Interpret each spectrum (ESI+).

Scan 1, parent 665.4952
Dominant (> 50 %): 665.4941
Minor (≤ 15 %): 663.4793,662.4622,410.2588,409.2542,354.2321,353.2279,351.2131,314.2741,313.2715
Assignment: Ion formula probably C37H70NaO8+. It comes off at 477 s.
Peak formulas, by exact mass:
- 665.4941 precursor
- 409.2542 C21H38NaO6+
- 313.2715 C19H37O3+

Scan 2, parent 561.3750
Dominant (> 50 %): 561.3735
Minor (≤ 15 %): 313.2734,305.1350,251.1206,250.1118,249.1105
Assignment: Ion formula probably C31H54NaO7+. This scan alone may not settle the call. It comes off at 483 s.
Peak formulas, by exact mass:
- 561.3735 precursor
- 313.2734 C19H37O3+

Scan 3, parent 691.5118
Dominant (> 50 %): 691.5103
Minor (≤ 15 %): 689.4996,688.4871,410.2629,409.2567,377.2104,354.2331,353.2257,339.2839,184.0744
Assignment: Ion formula probably C39H72NaO8+. It comes off at 484 s.

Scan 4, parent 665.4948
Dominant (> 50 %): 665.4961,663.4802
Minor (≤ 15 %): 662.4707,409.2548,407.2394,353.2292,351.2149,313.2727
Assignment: Ion formula probably C37H70NaO8+. This scan alone may not settle the call. It comes off at 484 s.

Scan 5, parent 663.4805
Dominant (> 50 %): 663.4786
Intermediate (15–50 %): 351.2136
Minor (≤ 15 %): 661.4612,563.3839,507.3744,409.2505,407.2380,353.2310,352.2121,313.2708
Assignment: C37H68NaO8+; most likely C37H68O8 as [M+Na]+. No structure assigned. It comes off at 487 s.
Peak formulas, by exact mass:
- 663.4786 precursor
- 409.2505 C21H38NaO6+
- 407.2380 C21H36NaO6+
- 313.2708 C19H37O3+

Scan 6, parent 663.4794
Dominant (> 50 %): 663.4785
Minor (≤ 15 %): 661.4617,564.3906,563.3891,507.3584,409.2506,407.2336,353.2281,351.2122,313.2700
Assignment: C37H68NaO8+; most likely C37H68O8 as [M+Na]+. No structure assigned. It comes off at 489 s.
Peak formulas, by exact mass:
- 663.4785 precursor
- 563.3891 C31H56NaO7+
- 409.2506 C21H38NaO6+
- 313.2700 C19H37O3+

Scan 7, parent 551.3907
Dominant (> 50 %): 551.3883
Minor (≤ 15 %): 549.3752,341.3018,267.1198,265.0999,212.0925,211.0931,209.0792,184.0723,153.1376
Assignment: Ion formula probably C30H56NaO7+. It comes off at 489 s.

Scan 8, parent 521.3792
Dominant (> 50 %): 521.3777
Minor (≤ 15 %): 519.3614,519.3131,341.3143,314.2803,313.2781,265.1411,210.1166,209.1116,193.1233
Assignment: Losses from the precursor: C6H12O6 to 341.3143. Ranked ion formulas (unconfirmed): C26H53N2O8+, score 0.14. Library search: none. It comes off at 490 s.

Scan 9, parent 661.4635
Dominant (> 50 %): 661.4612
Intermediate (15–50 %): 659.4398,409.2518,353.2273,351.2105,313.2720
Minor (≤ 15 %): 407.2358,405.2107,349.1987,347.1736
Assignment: No confident formula. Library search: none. It comes off at 496 s.

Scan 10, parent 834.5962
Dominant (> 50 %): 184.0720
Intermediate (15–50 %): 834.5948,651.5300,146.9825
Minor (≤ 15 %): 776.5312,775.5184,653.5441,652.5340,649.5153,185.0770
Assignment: Likely the lipid PC 40:6 (C48H84NO8P, [M+H]+). This scan alone may not settle the call. It comes off at 503 s.
Peak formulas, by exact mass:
- 834.5948 precursor
- 775.5184 C45H76O8P+ (loss of C3H9N)
- 184.0720 C5H15NO4P+
- 146.9825 C4H4O4P+

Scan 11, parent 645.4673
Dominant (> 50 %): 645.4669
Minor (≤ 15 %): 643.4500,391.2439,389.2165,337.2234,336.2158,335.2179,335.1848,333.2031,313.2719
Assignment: Ion formula probably C37H66NaO7+. This ion alone may not settle the call. It comes off at 504 s.
Peak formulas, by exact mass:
- 645.4669 precursor
- 313.2719 C19H37O3+

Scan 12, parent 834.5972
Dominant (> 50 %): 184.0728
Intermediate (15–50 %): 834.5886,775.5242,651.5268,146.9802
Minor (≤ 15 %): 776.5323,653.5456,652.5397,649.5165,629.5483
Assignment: Likely the lipid PC 40:6 (C48H84NO8P, [M+H]+). This scan alone may not settle the call. It comes off at 504 s.
Peak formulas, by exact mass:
- 775.5242 C45H76O8P+ (loss of C3H9N)
- 629.5483 C41H73O4+
- 184.0728 C5H15NO4P+

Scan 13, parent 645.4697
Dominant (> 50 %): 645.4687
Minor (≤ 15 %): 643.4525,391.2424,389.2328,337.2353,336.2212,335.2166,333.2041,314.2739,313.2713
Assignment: Ion formula probably C37H66NaO7+. This ion alone may not settle the call. It comes off at 505 s.
Peak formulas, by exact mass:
- 645.4687 precursor
- 391.2424 C21H36NaO5+
- 389.2328 C21H34NaO5+
- 335.2166 C18H32NaO4+
- 313.2713 C19H37O3+

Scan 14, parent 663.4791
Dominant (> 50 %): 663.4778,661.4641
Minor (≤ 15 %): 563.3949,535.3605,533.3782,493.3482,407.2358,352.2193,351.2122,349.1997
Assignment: C37H68NaO8+; most likely C37H68O8 as [M+Na]+. No structure assigned. It comes off at 505 s.

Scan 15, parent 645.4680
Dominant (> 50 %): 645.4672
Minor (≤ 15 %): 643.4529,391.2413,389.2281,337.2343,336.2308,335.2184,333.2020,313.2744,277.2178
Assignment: Ion formula probably C37H66NaO7+. This ion alone may not settle the call. It comes off at 506 s.
Peak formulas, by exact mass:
- 645.4672 precursor
- 391.2413 C21H36NaO5+
- 389.2281 C21H34NaO5+
- 313.2744 C19H37O3+
- 277.2178 C18H29O2+

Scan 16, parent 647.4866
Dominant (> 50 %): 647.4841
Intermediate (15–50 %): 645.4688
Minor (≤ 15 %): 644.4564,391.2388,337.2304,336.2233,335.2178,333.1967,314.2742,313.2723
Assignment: Ion formula probably C37H68NaO7+. It comes off at 513 s.

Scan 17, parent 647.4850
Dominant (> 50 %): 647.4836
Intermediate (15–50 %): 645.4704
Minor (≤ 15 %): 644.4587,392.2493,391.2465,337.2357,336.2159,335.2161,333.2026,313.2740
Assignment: Ion formula probably C37H68NaO7+. It comes off at 515 s.

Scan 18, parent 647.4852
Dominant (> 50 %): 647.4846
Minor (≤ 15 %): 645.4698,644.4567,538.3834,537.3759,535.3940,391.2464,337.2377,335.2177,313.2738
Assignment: Ion formula C37H68NaO7+; adduct and structure open. It comes off at 516 s.
Peak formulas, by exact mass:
- 647.4846 precursor
- 391.2464 C21H36NaO5+
- 313.2738 C19H37O3+

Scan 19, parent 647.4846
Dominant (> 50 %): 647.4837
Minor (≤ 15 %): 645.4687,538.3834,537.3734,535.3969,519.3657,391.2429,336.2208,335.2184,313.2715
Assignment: Ion formula probably C37H68NaO7+. It comes off at 518 s.
Peak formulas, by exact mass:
- 647.4837 precursor
- 519.3657 C29H52NaO6+
- 391.2429 C21H36NaO5+
- 313.2715 C19H37O3+

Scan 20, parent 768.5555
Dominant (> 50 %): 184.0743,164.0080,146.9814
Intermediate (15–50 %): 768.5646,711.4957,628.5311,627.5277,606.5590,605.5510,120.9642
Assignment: Ion formula probably C43H79NO8P+. This scan alone may not settle the call. It comes off at 521 s.
Peak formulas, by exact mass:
- 711.4957 C40H72O8P+ (loss of C3H7N)
- 628.5311 C40H70NO4+
- 605.5510 C39H73O4+

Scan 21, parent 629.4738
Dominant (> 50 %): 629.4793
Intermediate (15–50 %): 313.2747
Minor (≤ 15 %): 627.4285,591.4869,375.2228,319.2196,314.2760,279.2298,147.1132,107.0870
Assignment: Ion formula probably C37H66NaO6+. This ion alone may not settle the call. It comes off at 522 s.
Peak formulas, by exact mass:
- 629.4793 precursor
- 313.2747 C19H37O3+
- 107.0870 C8H11+

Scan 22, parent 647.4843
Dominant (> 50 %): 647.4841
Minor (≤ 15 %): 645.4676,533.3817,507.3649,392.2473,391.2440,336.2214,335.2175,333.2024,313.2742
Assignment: C37H68NaO7+; most likely C37H68O7 as [M+Na]+. No structure assigned. It comes off at 524 s.
Peak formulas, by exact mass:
- 647.4841 precursor
- 533.3817 C30H54NaO6+
- 391.2440 C21H36NaO5+
- 313.2742 C19H37O3+

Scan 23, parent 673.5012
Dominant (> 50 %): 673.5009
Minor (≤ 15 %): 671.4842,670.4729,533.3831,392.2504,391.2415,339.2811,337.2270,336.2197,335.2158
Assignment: Ion formula probably C39H70NaO7+. It comes off at 525 s.
Peak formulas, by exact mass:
- 673.5009 precursor
- 391.2415 C21H36NaO5+
- 335.2158 C18H32NaO4+

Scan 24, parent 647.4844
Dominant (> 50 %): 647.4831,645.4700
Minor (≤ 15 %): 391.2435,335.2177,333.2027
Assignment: Ion formula probably C37H68NaO7+. It comes off at 526 s.

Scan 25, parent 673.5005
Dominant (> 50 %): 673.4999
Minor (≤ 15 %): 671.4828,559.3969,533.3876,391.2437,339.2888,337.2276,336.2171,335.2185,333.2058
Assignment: Ion formula probably C39H70NaO7+. It comes off at 526 s.
Peak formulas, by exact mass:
- 673.4999 precursor
- 559.3969 C32H56NaO6+
- 533.3876 C32H53O6+

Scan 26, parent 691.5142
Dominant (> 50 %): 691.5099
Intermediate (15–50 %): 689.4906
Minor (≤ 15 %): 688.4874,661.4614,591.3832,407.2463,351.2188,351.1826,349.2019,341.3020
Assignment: Ion formula probably C39H72NaO8+. This ion alone may not settle the call. It comes off at 527 s.

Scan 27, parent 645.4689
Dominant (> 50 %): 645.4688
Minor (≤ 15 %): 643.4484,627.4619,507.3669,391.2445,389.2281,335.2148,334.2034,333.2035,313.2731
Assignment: C37H66NaO7+; most likely C37H66O7 as [M+Na]+. No structure assigned. It comes off at 528 s.
Peak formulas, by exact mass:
- 645.4688 precursor
- 627.4619 C37H64NaO6+ (loss of H2O)
- 389.2281 C21H34NaO5+
- 335.2148 C18H32NaO4+
- 313.2731 C19H37O3+

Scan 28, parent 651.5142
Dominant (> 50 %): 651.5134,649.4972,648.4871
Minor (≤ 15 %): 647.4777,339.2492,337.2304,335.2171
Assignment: Ion formula probably C39H71O7+. This ion alone may not settle the call. Much of the strong signal is not assigned to this ion. It comes off at 528 s.

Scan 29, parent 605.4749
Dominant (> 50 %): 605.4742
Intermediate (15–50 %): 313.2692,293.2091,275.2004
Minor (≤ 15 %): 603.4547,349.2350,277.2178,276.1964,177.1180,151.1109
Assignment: Ion formula probably C37H65O6+. It comes off at 530 s.
Candidates, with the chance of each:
- CCCCCCCCCCCCC(O)C1CCC(C2CCC(CC=CCCCCCCC(O)CC3=CC(C)OC3=O)O2)O1 as [M+H]+, p=7%
- CCCCCCCCCCC(O)C1CCC(C2CCC(C3CCC(CCCCCCCCCC4=CC(C)OC4=O)O3)O2)O1 as [M+H]+, p=4%
- Bullatacin, CCCCCCCCCCC(O)C1CCC(C2CCC(C(O)CCCCCCCCCCC(O)CC3=CC(C)OC3=O)O2)O1 as [M+H-H2O]+, p=4%
- something else, p=85%
Peak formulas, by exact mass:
- 605.4742 precursor
- 349.2350 C21H33O4+
- 293.2091 C18H29O3+
- 277.2178 C18H29O2+
- 275.2004 C18H27O2+
- 151.1109 C10H15O+

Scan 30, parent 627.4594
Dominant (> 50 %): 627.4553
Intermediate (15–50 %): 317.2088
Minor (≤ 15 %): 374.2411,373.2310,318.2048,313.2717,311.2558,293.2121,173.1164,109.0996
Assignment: Ion formula probably C37H64NaO6+. This ion alone may not settle the call. It comes off at 530 s.
Peak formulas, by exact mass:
- 627.4553 precursor
- 373.2310 C21H34NaO4+
- 313.2717 C19H37O3+
- 293.2121 C18H29O3+
- 173.1164 C9H17O3+

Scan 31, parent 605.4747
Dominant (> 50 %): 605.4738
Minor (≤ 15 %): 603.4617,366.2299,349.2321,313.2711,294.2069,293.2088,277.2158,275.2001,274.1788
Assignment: Ion formula probably C35H66NaO6+. This scan alone may not settle the call. It comes off at 531 s.
Peak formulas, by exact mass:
- 605.4738 precursor
- 349.2321 C19H34NaO4+
- 313.2711 C19H37O3+

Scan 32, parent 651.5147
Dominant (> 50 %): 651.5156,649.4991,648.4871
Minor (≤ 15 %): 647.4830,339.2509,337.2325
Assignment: Ion formula probably C39H71O7+. This ion alone may not settle the call. It comes off at 531 s.

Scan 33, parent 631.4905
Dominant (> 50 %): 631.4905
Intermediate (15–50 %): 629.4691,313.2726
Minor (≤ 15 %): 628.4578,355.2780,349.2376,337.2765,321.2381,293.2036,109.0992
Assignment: Ion formula C37H68NaO6+; adduct and structure open. This scan alone may not settle the call. It comes off at 533 s.

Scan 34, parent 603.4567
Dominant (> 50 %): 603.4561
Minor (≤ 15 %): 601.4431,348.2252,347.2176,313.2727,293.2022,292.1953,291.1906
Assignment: Ion formula probably C35H64NaO6+. It comes off at 538 s.
Peak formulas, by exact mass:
- 603.4561 precursor
- 347.2176 C19H32NaO4+
- 313.2727 C19H37O3+
- 291.1906 C16H28NaO3+

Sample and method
Source given for the study: animalia
Acquired on: maXis
Preparation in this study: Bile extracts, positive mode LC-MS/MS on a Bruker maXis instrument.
Method: positive mode LC-MS/MS, maXis
Material: bile
Project: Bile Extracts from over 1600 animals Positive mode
Keywords: Bile Acids, Animals, Bile Salts
MassIVE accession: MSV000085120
